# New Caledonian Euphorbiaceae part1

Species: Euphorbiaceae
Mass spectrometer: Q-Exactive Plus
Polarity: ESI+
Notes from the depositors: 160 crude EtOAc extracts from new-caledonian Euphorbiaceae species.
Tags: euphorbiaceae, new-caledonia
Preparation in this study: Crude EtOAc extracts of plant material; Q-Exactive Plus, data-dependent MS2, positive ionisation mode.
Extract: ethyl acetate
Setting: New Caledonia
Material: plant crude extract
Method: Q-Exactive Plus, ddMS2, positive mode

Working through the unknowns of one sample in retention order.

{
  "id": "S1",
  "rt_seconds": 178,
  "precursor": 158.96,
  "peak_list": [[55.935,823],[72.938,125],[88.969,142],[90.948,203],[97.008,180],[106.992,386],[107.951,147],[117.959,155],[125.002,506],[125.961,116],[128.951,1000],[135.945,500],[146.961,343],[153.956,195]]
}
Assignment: Likely inorganic or metal-containing ion.

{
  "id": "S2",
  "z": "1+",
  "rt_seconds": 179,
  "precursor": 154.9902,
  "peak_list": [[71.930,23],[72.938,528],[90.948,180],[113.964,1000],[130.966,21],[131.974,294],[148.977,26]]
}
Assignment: Likely inorganic or metal-containing ion.

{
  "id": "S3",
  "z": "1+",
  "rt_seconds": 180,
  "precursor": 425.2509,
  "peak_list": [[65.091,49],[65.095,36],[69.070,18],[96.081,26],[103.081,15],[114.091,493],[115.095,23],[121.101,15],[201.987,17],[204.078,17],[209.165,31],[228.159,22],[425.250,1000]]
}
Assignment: Low-mass fragments fit 114.091 C6H12NO+, 96.081 C6H10N+.

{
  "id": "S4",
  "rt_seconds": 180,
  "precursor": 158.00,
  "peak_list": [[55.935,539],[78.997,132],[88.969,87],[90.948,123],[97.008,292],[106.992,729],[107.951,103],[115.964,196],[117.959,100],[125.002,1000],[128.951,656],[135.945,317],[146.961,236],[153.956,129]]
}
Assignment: Likely inorganic or metal-containing ion.

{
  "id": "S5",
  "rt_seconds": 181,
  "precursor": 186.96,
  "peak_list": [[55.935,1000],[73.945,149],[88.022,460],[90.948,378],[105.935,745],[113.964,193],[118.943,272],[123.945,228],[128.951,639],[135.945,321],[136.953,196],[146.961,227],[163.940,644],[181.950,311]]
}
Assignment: Likely inorganic or metal-containing ion.

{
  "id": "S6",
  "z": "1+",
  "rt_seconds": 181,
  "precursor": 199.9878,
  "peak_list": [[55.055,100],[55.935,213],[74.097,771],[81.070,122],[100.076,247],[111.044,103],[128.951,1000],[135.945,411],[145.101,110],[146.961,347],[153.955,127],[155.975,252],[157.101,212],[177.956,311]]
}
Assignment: Reads as iron adduct ion (FeC5H8N2O3+).

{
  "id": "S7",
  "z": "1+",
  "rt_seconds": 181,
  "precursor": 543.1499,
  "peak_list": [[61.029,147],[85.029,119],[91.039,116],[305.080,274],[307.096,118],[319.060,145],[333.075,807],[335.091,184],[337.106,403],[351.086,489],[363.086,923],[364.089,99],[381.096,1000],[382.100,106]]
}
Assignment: Low-mass fragments fit 91.039 C3H7O3+, 85.029 C4H5O2+, 61.029 C2H5O2+.

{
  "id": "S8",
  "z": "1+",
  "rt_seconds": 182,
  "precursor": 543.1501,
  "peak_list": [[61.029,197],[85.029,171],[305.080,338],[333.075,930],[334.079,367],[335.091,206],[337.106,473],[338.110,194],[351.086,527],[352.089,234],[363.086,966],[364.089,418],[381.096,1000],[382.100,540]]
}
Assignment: Low-mass fragments fit 85.029 C4H5O2+, 61.029 C2H5O2+.

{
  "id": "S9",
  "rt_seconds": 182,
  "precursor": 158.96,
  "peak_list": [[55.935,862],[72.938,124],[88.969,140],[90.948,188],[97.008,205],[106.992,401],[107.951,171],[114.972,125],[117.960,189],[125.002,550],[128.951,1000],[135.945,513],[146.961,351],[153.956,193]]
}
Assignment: Likely inorganic or metal-containing ion.

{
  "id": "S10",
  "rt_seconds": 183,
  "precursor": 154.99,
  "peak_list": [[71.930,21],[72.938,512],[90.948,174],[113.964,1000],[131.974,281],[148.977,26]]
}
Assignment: Likely inorganic or metal-containing ion.

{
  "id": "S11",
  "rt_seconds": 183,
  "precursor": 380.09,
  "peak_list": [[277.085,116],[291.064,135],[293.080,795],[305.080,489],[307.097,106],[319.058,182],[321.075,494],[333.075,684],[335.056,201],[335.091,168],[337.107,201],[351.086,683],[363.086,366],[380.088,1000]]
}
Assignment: Likely metal adduct ion.

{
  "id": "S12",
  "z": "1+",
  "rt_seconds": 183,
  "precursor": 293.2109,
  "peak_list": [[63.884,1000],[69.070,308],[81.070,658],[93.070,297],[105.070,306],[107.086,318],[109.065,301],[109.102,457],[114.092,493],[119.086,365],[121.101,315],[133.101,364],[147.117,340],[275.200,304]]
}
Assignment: Low-mass fragments fit 147.117 C11H15+, 119.086 C9H11+, 114.092 C6H12NO+, 109.102 C8H13+, 109.065 C7H9O+, 107.086 C8H11+, 105.070 C8H9+, 93.070 C7H9+, 81.070 C6H9+, 69.070 C5H9+.

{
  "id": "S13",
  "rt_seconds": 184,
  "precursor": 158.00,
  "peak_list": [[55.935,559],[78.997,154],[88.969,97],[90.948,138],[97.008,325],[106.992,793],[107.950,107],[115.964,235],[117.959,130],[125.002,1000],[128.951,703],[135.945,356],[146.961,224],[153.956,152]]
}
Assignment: Likely inorganic or metal-containing ion.

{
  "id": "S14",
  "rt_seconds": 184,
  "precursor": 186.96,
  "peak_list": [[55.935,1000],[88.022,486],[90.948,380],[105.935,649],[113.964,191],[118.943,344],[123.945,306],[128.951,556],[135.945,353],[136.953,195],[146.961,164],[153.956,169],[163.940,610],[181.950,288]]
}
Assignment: Likely inorganic or metal-containing ion.

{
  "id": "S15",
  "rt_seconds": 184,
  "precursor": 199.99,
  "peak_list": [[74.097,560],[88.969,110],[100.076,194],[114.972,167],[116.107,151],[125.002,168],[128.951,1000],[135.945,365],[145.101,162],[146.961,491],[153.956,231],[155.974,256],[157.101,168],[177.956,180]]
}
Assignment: Reads as iron adduct ion (FeC4H13O3Cl+).

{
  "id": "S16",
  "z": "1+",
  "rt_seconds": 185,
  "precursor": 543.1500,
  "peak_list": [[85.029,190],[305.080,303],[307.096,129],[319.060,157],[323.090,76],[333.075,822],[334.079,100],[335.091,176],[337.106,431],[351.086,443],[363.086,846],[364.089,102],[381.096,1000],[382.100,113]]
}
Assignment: Low-mass fragments fit 85.029 C4H5O2+.

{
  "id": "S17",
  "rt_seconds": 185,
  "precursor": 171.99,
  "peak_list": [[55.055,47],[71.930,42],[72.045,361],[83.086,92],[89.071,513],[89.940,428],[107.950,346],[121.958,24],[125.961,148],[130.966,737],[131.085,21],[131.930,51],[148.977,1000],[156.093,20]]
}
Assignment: Likely inorganic or metal-containing ion.

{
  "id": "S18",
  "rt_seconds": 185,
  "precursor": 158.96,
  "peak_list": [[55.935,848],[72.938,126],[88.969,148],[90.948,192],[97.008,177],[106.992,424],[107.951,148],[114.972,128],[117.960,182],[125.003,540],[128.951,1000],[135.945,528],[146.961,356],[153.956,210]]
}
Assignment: Likely inorganic or metal-containing ion.

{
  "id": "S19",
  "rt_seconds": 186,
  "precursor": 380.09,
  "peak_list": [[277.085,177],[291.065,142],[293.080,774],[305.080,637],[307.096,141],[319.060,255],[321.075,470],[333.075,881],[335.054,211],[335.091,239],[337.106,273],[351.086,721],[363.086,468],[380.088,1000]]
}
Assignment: Likely metal adduct ion.

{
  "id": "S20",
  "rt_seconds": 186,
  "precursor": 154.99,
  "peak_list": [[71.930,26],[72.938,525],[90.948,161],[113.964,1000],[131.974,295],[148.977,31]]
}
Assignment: Likely inorganic or metal-containing ion.

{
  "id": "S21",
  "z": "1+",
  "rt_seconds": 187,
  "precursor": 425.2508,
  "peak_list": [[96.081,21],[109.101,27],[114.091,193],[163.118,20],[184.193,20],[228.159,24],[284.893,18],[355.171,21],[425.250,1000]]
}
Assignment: Low-mass fragments fit 114.091 C6H12NO+, 109.101 C8H13+, 96.081 C6H10N+.

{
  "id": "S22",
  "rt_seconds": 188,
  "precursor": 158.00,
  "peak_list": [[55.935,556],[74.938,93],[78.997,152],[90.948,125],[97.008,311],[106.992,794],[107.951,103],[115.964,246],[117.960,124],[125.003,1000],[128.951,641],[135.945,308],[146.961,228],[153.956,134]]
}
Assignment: Likely inorganic or metal-containing ion.

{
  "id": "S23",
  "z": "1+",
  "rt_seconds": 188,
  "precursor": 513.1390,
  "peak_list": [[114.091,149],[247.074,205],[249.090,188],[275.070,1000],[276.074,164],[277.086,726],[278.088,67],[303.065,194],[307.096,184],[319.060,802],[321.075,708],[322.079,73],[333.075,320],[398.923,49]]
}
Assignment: Low-mass fragments fit 114.091 C6H12NO+.

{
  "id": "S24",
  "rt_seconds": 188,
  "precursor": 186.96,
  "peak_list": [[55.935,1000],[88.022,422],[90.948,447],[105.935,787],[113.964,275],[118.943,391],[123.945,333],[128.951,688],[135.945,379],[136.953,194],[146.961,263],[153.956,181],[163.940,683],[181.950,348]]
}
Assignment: Likely inorganic or metal-containing ion.

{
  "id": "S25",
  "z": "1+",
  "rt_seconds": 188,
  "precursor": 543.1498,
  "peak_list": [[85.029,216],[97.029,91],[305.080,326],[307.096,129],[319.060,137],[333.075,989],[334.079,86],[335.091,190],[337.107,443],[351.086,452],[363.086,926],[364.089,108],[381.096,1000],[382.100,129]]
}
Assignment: Low-mass fragments fit 97.029 C5H5O2+, 85.029 C4H5O2+.

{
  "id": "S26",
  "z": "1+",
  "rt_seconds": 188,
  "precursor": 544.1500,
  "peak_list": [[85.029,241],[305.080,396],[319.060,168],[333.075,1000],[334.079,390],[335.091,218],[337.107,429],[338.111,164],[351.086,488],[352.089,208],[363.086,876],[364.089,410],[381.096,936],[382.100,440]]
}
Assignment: Low-mass fragments fit 85.029 C4H5O2+.

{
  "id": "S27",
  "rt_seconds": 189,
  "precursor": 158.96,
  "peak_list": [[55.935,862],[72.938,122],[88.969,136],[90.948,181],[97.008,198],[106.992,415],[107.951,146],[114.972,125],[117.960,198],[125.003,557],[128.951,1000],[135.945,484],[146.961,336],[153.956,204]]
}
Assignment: Likely inorganic or metal-containing ion.

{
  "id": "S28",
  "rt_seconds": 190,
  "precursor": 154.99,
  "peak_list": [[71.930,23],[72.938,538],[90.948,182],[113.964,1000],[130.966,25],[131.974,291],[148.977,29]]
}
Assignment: Likely inorganic or metal-containing ion.

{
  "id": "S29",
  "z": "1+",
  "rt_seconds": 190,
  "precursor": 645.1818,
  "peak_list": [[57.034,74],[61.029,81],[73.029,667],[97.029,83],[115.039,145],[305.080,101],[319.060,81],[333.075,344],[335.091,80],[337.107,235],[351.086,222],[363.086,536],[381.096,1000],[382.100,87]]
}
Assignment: Low-mass fragments fit 115.039 C5H7O3+, 97.029 C5H5O2+, 73.029 C3H5O2+, 61.029 C2H5O2+, 57.034 C3H5O+.
